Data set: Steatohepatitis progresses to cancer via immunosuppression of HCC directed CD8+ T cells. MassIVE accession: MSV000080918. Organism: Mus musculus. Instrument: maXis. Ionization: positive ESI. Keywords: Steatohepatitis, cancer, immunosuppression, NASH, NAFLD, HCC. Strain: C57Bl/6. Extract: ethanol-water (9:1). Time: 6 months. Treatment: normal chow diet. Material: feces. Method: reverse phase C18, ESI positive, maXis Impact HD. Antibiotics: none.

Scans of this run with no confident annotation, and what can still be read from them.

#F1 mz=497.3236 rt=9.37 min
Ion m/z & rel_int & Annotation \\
83.0855 & 6 & C6H11+ \\
97.1002 & 13 & C7H13+ \\
98.9848 & 23 & H4O4P+ \\
111.1176 & 10 & C8H15+ \\
140.0653 & 9 &  \\
155.0092 & 100 & C3H8O5P+ \\
173.0188 & 22 & C3H10O6P+ \\
184.0743 & 7 &  \\
229.0440 & 66 & C6H14O7P+ \\
249.2484 & 8 &  \\
325.3247 & 9 &  \\
423.2871 & 26 & C21H44O6P+ \\
495.3184 & 19 &  \\
497.3201 & 73 & C24H50O8P+ (precursor) \\
ID: Likely the lipid LPG O-18:1 (C24H49O8P, [M+H]+).

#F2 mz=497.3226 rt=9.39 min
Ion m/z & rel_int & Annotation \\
98.9842 & 27 & H4O4P+ \\
111.1166 & 5 & C8H15+ \\
116.9954 & 7 &  \\
139.1492 & 5 & C10H19+ \\
140.0660 & 8 &  \\
155.0087 & 100 & C3H8O5P+ \\
156.0134 & 12 &  \\
173.0167 & 15 &  \\
229.0460 & 81 &  \\
423.2833 & 17 & C21H44O6P+ \\
494.4019 & 7 &  \\
495.3070 & 11 &  \\
495.3431 & 10 &  \\
497.3215 & 69 & C24H50O8P+ (precursor) \\
ID: Likely the lipid LPG O-18:1 (C24H49O8P, [M+H]+).

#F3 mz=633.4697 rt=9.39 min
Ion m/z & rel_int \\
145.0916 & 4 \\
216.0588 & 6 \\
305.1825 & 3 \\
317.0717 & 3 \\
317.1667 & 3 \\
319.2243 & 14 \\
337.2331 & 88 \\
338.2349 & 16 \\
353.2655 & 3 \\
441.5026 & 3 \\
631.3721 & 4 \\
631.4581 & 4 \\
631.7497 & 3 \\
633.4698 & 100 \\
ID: Best ion formula, uncertain: C36H66NaO7+.
Possible structures for C36H66O7 [M+Na]+ (probability): CCCCCC=CCC(O)C(O)CCCCCCCC(=O)OC(CCCCCCCC(=O)O)C(O)CC=CCCCCC (in silico), p=0.06; CCCCCC=CCC(O)C(O)CCCCCCCC(=O)OC(CC=CCCCCC)C(O)CCCCCCCC(=O)O (in silico), p=0.03; CCCCCCC(O)CC=CCCCCCCC(O)C(=O)OC(CCCCCCC=CCC(O)CCCCCC)C(=O)O (in silico), p=0.03; none of these, p=0.88

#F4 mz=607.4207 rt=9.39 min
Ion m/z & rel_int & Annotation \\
85.1020 & 4 & C6H13+ \\
165.0898 & 100 & C10H13O2+ \\
166.0944 & 4 &  \\
279.2278 & 5 & C18H31O2+ \\
423.3579 & 5 & C30H47O+ \\
431.3858 & 39 & C29H51O2+ \\
432.2631 & 3 &  \\
432.3935 & 15 &  \\
547.2307 & 3 &  \\
593.4744 & 6 &  \\
604.3260 & 3 &  \\
604.4421 & 3 &  \\
605.1509 & 3 &  \\
605.4136 & 5 &  \\
ID: Likely formula C35H58O8 ([M+H]+, ion C35H59O8+). Class: Prenol lipids.
Possible structures for C35H58O8 [M+H]+ (probability): Cc1c(C)c2c(c(C)c1OC1OC(C(=O)O)C(O)C(O)C1O)CCC(C)(CCCC(C)CCCC(C)CCCC(C)C)O2 (in silico), p=0.20; none of these, p=0.80

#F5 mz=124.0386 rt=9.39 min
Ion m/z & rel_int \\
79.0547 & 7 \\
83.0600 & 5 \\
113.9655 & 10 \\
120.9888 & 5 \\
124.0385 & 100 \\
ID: Best ion formula, uncertain: C6H6NO2+.

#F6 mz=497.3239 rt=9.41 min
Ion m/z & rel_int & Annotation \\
97.1015 & 10 & C7H13+ \\
98.9860 & 28 &  \\
140.0676 & 7 &  \\
155.0089 & 100 & C3H8O5P+ \\
173.0236 & 16 &  \\
184.0728 & 7 &  \\
229.0450 & 56 & C6H14O7P+ \\
274.1815 & 5 &  \\
311.1310 & 6 &  \\
324.3585 & 6 &  \\
325.3072 & 5 & C21H41O2+ \\
423.2861 & 14 & C21H44O6P+ \\
424.2861 & 6 &  \\
497.3221 & 90 & C24H50O8P+ (precursor) \\
ID: Likely the lipid LPG O-18:1 (C24H49O8P, [M+H]+).

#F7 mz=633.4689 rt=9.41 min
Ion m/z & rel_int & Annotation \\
184.0729 & 3 &  \\
319.2273 & 9 & C20H31O3+ \\
335.6588 & 2 &  \\
335.9362 & 3 &  \\
337.2344 & 57 &  \\
338.2387 & 12 &  \\
339.2441 & 4 &  \\
447.6839 & 3 &  \\
472.7981 & 3 &  \\
480.8675 & 4 &  \\
560.2642 & 3 &  \\
630.4348 & 6 &  \\
631.4604 & 4 &  \\
633.4711 & 100 & C36H66NaO7+ (precursor) \\
ID: Best ion formula, uncertain: C36H66NaO7+. A better scan would help confirm this.

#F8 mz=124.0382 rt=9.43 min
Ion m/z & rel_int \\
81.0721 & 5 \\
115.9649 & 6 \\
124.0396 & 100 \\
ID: Best ion formula, uncertain: C6H6NO2+. A better scan would help confirm this.

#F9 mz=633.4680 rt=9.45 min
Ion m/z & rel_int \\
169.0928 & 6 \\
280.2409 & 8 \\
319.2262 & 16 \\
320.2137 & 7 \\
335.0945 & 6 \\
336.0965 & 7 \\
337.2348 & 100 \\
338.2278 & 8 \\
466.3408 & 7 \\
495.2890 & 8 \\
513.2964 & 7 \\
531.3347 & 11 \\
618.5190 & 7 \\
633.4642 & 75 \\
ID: Best ion formula, uncertain: C36H66NaO7+. A better scan would help confirm this.

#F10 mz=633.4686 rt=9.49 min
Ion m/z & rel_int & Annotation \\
106.0475 & 5 &  \\
319.2242 & 10 &  \\
333.2168 & 5 &  \\
337.2319 & 77 &  \\
338.2258 & 12 &  \\
367.2675 & 5 & C18H39O7+ \\
370.3483 & 6 &  \\
403.1637 & 6 &  \\
405.7859 & 8 &  \\
446.2418 & 6 &  \\
449.1172 & 6 &  \\
572.3280 & 7 &  \\
631.4593 & 15 &  \\
633.4700 & 100 & C36H66NaO7+ (precursor) \\
ID: Best ion formula, uncertain: C36H66NaO7+. A better scan would help confirm this.

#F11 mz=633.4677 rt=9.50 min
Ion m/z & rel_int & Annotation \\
204.0885 & 8 &  \\
216.0537 & 7 &  \\
245.1493 & 6 & C14H22NaO2+ \\
253.1339 & 6 &  \\
319.2310 & 6 &  \\
337.2357 & 52 &  \\
338.2321 & 11 &  \\
515.3089 & 6 &  \\
535.2743 & 6 &  \\
629.4921 & 5 &  \\
630.4330 & 5 &  \\
631.4003 & 8 &  \\
631.4614 & 7 &  \\
633.4698 & 100 & C36H66NaO7+ (precursor) \\
ID: Best ion formula, uncertain: C36H66NaO7+. A better scan would help confirm this.

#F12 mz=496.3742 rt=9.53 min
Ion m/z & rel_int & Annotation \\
98.9863 & 6 &  \\
155.0090 & 29 & C3H8O5P+ \\
173.0177 & 6 &  \\
217.0412 & 6 &  \\
229.0435 & 15 &  \\
237.0764 & 5 &  \\
322.3436 & 5 & C22H44N+ \\
401.3380 & 5 &  \\
453.3309 & 42 & C23H50O6P+ \\
454.3282 & 9 & C22H49NO6P+ \\
478.3651 & 18 & C25H53NO5P+ \\
493.2961 & 6 &  \\
494.3590 & 15 &  \\
496.3752 & 100 & C25H55NO6P+ (precursor) \\
ID: Best ion formula, uncertain: C25H55NO6P+. A better scan would help confirm this.

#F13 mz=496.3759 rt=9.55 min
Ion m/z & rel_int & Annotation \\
98.9855 & 4 &  \\
142.0255 & 5 & C2H9NO4P+ \\
155.0076 & 14 &  \\
173.0185 & 7 & C3H10O6P+ \\
229.0459 & 16 &  \\
322.3460 & 16 & C22H44N+ \\
323.3530 & 4 &  \\
423.2933 & 4 &  \\
453.3308 & 31 & C23H50O6P+ \\
454.3341 & 8 &  \\
478.3627 & 22 & C25H53NO5P+ \\
494.3060 & 3 &  \\
494.3581 & 41 &  \\
496.3749 & 100 & C25H55NO6P+ (precursor) \\
ID: The ion is C25H55NO6P+.

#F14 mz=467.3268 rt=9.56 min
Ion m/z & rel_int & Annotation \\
130.0644 & 9 & C9H8N+ \\
144.0804 & 15 & C10H10N+ \\
146.0563 & 12 &  \\
147.0593 & 8 &  \\
159.0912 & 42 & C10H11N2+ \\
160.0933 & 11 &  \\
170.0606 & 9 & C11H8NO+ \\
188.0690 & 100 & C11H10NO2+ \\
205.0961 & 47 & C11H13N2O2+ \\
206.0983 & 10 &  \\
465.2428 & 7 &  \\
465.2929 & 7 &  \\
465.3332 & 22 &  \\
467.3240 & 69 & C29H43N2O3+ (precursor) \\
ID: Tentatively the lipid FA 18:2 amide of tryptophan (C29H42N2O3, [M+H]+). A better scan would help confirm this.

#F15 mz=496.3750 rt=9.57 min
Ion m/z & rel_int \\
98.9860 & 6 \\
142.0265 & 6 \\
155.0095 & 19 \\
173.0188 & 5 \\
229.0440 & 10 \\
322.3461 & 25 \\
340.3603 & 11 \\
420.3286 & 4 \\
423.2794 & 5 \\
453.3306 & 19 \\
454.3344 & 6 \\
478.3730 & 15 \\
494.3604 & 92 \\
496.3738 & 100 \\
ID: The ion is C25H55NO6P+.

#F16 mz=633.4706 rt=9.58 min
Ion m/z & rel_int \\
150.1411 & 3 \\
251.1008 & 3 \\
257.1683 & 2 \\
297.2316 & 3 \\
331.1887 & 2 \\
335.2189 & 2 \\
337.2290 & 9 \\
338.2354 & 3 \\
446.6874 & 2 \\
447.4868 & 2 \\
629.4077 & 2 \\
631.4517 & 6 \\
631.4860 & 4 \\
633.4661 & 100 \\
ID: Best ion formula, uncertain: C36H66NaO7+. A better scan would help confirm this.

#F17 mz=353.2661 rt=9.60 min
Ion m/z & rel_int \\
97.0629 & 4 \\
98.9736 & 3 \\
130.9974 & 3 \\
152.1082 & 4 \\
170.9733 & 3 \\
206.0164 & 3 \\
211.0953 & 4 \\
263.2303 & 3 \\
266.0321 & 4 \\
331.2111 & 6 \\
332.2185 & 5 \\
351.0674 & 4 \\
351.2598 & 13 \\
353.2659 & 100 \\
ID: The ion is C19H38NaO4+. Another ion of the same compound would help confirm this.

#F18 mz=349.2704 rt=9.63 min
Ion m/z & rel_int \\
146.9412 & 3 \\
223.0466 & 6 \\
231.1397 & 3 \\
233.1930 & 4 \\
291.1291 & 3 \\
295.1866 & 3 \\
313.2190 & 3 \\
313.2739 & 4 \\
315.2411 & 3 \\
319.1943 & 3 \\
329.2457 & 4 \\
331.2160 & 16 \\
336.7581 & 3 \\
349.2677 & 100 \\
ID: Best ion formula, uncertain: C20H38NaO3+. Another ion of the same compound would help confirm this.

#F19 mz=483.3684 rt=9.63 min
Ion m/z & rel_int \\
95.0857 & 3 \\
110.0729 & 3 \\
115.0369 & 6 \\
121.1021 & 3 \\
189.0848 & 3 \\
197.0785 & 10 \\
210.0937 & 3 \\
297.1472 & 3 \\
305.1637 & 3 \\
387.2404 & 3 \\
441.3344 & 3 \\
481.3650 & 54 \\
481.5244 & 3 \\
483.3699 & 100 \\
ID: Fragments with one fitting formula: 121.1021 C9H13+, 95.0857 C7H11+.

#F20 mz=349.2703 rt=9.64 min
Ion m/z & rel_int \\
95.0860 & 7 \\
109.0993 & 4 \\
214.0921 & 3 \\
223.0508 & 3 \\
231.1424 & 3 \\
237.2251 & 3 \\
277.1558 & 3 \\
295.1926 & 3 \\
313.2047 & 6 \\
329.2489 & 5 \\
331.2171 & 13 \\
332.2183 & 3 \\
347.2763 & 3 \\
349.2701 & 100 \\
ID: Best ion formula, uncertain: C20H38NaO3+. Another ion of the same compound would help confirm this.

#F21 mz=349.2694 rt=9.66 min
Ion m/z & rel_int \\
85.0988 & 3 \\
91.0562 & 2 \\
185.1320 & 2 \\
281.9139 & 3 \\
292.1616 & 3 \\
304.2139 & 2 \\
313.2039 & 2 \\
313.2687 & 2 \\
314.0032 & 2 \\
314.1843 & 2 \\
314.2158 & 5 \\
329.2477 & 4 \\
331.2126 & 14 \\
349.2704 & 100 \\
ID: The ion is C20H38NaO3+. Another ion of the same compound would help confirm this.

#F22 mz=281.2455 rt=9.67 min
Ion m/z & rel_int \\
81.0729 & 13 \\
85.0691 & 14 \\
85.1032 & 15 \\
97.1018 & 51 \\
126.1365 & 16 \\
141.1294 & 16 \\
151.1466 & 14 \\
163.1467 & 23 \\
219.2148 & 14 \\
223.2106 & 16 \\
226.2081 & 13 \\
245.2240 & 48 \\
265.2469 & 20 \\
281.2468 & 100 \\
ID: The ion is C18H33O2+.

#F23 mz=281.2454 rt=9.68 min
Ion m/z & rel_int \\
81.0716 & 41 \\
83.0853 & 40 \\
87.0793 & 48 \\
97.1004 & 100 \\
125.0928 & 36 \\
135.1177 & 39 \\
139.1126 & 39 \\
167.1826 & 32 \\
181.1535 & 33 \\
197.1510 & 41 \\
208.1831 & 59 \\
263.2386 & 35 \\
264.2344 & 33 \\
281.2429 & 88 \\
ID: Best ion formula, uncertain: C18H33O2+. Much of the strong signal is not assigned to this ion.

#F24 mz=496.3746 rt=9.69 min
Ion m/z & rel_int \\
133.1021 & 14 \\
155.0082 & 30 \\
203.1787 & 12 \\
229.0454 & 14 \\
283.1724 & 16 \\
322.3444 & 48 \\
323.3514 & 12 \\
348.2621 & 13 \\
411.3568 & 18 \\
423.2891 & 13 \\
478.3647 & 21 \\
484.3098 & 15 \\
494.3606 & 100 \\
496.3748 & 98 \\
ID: Best ion formula, uncertain: C25H55NO6P+. A better scan would help confirm this.

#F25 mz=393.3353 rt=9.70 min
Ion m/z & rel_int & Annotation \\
95.0509 & 4 &  \\
123.0428 & 100 & C7H7O2+ \\
137.0568 & 5 &  \\
194.8933 & 5 &  \\
239.1224 & 4 &  \\
263.2049 & 4 &  \\
276.2285 & 5 &  \\
291.2442 & 5 &  \\
347.2563 & 6 &  \\
357.1983 & 4 &  \\
375.3230 & 64 & C25H43O2+ \\
376.3260 & 5 &  \\
377.3236 & 4 &  \\
393.3358 & 66 & C25H45O3+ (precursor) \\
ID: Likely formula C25H44O3 ([M+H]+, ion C25H45O3+).

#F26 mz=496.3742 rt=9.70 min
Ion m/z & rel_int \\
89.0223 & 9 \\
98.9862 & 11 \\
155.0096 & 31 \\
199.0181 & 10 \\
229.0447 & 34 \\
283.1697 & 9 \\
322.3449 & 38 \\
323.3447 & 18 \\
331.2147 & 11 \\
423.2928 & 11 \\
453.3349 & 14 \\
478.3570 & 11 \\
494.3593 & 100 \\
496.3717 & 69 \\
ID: Best ion formula, uncertain: C25H55NO6P+. A better scan would help confirm this.

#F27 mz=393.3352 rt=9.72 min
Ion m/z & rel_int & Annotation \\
122.9961 & 6 &  \\
123.0441 & 100 & C7H7O2+ \\
125.0502 & 4 &  \\
137.0594 & 5 & C8H9O2+ \\
155.0093 & 6 &  \\
202.1451 & 5 &  \\
235.0070 & 5 &  \\
278.2280 & 4 &  \\
291.2796 & 4 &  \\
348.2321 & 4 &  \\
375.3253 & 32 & C25H43O2+ \\
376.3262 & 20 &  \\
377.3050 & 5 & C24H41O3+ \\
393.3370 & 63 & C25H45O3+ (precursor) \\
ID: Best ion formula, uncertain: C25H45O3+.
Possible structures for C25H44O3 [M+H]+ (probability): CCCCCCCCC(O)C(CCC)CC(C)C(C)Cc1cc(O)ccc1O, p=0.10; 3-(13-hexoxytridecyl)benzene-1,2-diol, CCCCCCOCCCCCCCCCCCCCc1cccc(O)c1O, p=0.07; 3-(1-decoxynonyl)benzene-1,2-diol, CCCCCCCCCCOC(CCCCCCCC)c1cccc(O)c1O, p=0.04; none of these, p=0.79

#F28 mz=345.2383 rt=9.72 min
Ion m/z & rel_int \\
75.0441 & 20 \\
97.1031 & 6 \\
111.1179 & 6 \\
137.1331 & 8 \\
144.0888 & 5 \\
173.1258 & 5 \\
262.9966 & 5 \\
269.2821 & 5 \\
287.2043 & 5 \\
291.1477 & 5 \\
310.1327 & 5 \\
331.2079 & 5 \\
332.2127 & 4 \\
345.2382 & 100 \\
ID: Best ion formula, uncertain: C22H33O3+. A better scan would help confirm this.

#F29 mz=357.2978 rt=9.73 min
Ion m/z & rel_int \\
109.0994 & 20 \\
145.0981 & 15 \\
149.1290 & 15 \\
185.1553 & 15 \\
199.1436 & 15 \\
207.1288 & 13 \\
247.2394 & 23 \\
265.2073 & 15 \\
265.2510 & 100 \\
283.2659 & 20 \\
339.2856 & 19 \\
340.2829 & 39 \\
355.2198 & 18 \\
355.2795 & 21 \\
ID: Likely formula C21H40O4 ([M+H]+, ion C21H41O4+).
